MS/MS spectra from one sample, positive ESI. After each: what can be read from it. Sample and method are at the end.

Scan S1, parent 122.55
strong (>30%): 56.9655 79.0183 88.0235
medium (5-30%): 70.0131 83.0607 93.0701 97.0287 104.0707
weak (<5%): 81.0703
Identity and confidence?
No annotation. It comes off at 11.1 min.

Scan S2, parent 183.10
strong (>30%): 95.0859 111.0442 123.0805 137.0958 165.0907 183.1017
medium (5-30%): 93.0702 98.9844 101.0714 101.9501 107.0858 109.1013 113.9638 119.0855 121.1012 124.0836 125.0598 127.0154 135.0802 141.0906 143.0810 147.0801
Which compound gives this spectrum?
Fragments with one fitting formula: 125.0598 C7H9O2+, 121.1012 C9H13+, 119.0855 C9H11+, 111.0442 C6H7O2+, 109.1013 C8H13+, 107.0858 C8H11+, 95.0859 C7H11+, 93.0702 C7H9+. It comes off at 11.0 min.

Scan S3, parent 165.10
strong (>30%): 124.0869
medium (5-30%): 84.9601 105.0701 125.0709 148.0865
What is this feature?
Fragments with one fitting formula: 124.0869 C6H10N3+. It comes off at 11.0 min.

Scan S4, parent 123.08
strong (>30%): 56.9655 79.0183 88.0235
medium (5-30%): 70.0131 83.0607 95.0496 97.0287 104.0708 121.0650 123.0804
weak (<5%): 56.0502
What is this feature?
Fragments with one fitting formula: 121.0650 C8H9O+, 95.0496 C6H7O+, 83.0607 C4H7N2+, 79.0183 C5H3O+. It comes off at 10.9 min.

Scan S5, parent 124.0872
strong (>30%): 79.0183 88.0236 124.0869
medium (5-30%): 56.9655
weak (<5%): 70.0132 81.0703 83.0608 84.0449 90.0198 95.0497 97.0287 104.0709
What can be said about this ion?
Fragments with one fitting formula: 83.0608 C4H7N2+, 81.0703 C6H9+. It comes off at 11.1 min.

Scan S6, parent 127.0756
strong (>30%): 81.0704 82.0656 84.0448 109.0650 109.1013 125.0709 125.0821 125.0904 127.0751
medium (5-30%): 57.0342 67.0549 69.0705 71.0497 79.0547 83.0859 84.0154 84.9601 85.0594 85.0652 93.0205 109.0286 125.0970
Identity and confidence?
Fragments with one fitting formula: 109.0650 C7H9O+, 85.0652 C5H9O+, 84.0448 C4H6NO+, 83.0859 C6H11+, 82.0656 C5H8N+, 81.0704 C6H9+, 79.0547 C6H7+, 71.0497 C4H7O+, 69.0705 C5H9+, 67.0549 C5H7+, 57.0342 C3H5O+. Commonly read as 84.0448 (glutamate or glutamine fragment), though other structures fit. It comes off at 10.9 min.

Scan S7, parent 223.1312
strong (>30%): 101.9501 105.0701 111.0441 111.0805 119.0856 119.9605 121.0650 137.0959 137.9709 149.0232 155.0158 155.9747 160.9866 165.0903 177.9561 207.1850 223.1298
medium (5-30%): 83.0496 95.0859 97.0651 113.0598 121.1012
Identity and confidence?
Fragments with one fitting formula: 121.1012 C9H13+, 121.0650 C8H9O+, 119.0856 C9H11+, 113.0598 C6H9O2+, 111.0805 C7H11O+, 111.0441 C6H7O2+, 105.0701 C8H9+, 97.0651 C6H9O+, 95.0859 C7H11+, 83.0496 C5H7O+. It comes off at 11.2 min.

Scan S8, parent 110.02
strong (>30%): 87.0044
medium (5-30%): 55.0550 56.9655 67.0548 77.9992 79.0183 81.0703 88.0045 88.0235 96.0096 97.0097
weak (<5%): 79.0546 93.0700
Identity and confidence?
No annotation. It comes off at 11.0 min.

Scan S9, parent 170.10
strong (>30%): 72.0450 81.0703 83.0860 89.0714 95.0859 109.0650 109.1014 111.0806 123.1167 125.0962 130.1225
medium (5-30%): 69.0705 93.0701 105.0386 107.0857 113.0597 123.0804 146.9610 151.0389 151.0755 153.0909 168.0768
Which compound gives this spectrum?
Fragments with one fitting formula: 123.1167 C9H15+, 109.1014 C8H13+, 107.0857 C8H11+, 95.0859 C7H11+, 93.0701 C7H9+, 89.0714 C3H9N2O+, 83.0860 C6H11+, 81.0703 C6H9+, 69.0705 C5H9+. It comes off at 11.0 min.

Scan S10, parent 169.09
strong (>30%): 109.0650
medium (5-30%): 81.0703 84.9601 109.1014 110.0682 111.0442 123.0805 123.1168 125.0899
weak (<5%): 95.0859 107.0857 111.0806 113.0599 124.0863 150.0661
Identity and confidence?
Fragments with one fitting formula: 123.1168 C9H15+. It comes off at 11.0 min.

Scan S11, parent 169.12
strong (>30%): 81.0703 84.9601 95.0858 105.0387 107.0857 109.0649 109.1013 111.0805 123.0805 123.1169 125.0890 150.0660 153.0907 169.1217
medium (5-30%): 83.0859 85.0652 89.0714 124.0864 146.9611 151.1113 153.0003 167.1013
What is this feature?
Fragments with one fitting formula: 111.0805 C7H11O+, 109.0649 C7H9O+, 95.0858 C7H11+. It comes off at 10.9 min.

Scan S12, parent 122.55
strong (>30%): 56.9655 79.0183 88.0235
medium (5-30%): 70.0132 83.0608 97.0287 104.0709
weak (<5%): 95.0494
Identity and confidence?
No annotation. It comes off at 10.9 min.

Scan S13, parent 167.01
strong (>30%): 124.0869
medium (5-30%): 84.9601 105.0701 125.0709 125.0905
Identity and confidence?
No annotation. It comes off at 11.0 min.

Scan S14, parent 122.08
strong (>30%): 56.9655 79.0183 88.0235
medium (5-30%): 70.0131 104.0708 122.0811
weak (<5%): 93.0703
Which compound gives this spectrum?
Fragments with one fitting formula: 104.0708 C4H10NO2+. It comes off at 11.1 min.

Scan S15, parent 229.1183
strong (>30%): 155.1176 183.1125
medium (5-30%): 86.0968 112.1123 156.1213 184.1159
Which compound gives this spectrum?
Fragments with one fitting formula: 112.1123 C7H14N+, 86.0968 C5H12N+. It comes off at 11.1 min.

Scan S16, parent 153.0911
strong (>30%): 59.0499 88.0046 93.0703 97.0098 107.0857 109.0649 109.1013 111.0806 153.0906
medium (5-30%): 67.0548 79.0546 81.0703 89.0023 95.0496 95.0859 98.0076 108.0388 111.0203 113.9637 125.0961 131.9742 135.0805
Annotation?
Fragments with one fitting formula: 111.0806 C7H11O+, 109.1013 C8H13+, 109.0649 C7H9O+, 107.0857 C8H11+, 95.0859 C7H11+, 95.0496 C6H7O+, 93.0703 C7H9+, 81.0703 C6H9+, 79.0546 C6H7+, 67.0548 C5H7+, 59.0499 C3H7O+. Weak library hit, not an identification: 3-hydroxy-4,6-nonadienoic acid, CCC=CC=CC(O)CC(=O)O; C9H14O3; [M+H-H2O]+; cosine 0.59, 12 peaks. It comes off at 11.1 min.

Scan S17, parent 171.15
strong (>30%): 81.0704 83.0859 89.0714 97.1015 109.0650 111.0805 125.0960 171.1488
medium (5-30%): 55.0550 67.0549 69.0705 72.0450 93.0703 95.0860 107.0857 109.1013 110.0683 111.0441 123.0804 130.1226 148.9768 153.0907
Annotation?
Fragments with one fitting formula: 111.0805 C7H11O+, 109.1013 C8H13+, 97.1015 C7H13+, 95.0860 C7H11+, 89.0714 C3H9N2O+, 83.0859 C6H11+, 81.0704 C6H9+, 72.0450 C3H6NO+, 69.0705 C5H9+, 67.0549 C5H7+, 55.0550 C4H7+. It comes off at 11.2 min.

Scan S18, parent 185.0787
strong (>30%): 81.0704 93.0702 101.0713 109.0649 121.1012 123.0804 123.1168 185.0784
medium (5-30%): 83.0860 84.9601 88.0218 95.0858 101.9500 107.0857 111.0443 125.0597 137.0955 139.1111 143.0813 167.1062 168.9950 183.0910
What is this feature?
Fragments with one fitting formula: 143.0813 C6H11N2O2+, 111.0443 C6H7O2+, 83.0860 C6H11+. It comes off at 10.9 min.

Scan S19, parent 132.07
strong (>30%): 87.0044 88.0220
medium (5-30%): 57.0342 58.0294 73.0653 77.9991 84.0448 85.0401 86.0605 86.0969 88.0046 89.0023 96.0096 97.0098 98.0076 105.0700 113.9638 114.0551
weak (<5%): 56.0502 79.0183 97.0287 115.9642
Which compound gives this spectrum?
Not annotated. It comes off at 10.9 min.

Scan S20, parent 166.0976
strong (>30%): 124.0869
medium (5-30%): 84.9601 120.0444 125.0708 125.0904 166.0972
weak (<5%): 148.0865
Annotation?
Fragments with one fitting formula: 124.0869 C6H10N3+. It comes off at 11.1 min.

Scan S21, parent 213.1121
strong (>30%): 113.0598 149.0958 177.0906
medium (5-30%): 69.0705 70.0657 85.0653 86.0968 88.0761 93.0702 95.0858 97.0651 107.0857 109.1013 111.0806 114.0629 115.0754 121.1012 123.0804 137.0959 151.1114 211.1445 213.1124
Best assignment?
Fragments with one fitting formula: 121.1012 C9H13+, 115.0754 C6H11O2+, 113.0598 C6H9O2+, 111.0806 C7H11O+, 109.1013 C8H13+, 107.0857 C8H11+, 97.0651 C6H9O+, 95.0858 C7H11+, 93.0702 C7H9+, 88.0761 C4H10NO+, 85.0653 C5H9O+, 70.0657 C4H8N+, 69.0705 C5H9+. It comes off at 10.9 min.

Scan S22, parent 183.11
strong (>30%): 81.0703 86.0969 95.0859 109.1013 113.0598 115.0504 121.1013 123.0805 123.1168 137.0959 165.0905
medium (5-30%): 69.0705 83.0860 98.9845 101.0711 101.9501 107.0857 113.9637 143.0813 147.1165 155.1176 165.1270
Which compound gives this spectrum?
Fragments with one fitting formula: 101.0711 C4H9N2O+, 86.0969 C5H12N+, 83.0860 C6H11+, 69.0705 C5H9+. Commonly read as 86.0969 (leucine or isoleucine immonium), though other structures fit. It comes off at 11.2 min.

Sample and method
Species: Nostoc punctiforme
Instrument: Q Exactive
Study design: Nostoc punctiforme wild type and a pks2 knockout mutant were grown on nitrogen-replete (BG11) and nitrogen-free (BG110) agar. Colonies and surrounding agar were extracted to compare metabolite profiles between mutant and wild type.
Preparation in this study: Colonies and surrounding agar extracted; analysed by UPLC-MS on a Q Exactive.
Strain: ATCC 29133 (PCC 73102)
Genotype: wild type
Medium: BG110 agar (no nitrogen)
Extract: colony and surrounding agar
Study: Nostoc punctiforme ATCC 29133
